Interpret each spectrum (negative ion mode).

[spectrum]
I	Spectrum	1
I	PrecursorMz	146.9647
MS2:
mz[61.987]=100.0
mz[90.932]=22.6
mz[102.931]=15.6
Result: Likely inorganic or metal-containing ion. This scan alone may not settle the call. Estimated probability 0.78. The spectrum may be mixed. Elutes at 27.8 min. Energy setting: 21.5.

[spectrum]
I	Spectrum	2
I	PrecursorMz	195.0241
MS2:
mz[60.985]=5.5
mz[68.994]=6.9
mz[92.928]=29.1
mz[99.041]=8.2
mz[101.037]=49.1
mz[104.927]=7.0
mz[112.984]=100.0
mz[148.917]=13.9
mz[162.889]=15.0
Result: Likely inorganic or metal-containing ion. Estimated probability 0.80. The spectrum may be mixed. Elutes at 27.8 min. Energy setting: 21.5.

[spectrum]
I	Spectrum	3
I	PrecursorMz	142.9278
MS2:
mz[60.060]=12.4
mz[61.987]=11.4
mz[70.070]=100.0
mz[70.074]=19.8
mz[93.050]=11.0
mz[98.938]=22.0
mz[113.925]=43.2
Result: Likely inorganic or metal-containing ion. Estimated probability 0.80. The spectrum may be mixed. Elutes at 27.8 min. Energy setting: 21.5.

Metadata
Organism: Solanum lycopersicum
Acquired on: Thermo Q Exactive Plus Orbitrap
Study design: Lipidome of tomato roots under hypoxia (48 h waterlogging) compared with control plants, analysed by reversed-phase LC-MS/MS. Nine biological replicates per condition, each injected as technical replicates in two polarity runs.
Treatment: hypoxia (48 h waterlogging)
Extract: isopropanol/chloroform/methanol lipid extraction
Strain: Moneymaker
Method: C30 reversed phase, negative mode
Material: roots
Title: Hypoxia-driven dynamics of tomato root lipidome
